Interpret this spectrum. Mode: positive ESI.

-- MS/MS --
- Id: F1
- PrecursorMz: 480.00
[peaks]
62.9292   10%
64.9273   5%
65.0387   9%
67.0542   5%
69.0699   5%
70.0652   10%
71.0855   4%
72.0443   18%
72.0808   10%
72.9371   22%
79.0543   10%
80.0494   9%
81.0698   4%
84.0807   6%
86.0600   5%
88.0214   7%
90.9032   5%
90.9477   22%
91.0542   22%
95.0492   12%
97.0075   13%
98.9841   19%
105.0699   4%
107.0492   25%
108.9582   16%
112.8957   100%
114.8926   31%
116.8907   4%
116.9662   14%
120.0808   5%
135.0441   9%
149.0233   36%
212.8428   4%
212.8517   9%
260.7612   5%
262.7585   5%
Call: Likely inorganic or metal-containing ion. This scan alone may not settle the call. Estimated probability 0.78. RT 388 s.

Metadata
Run details: run type: blank; method: pre-defined method, reversed-phase LC-HRMS
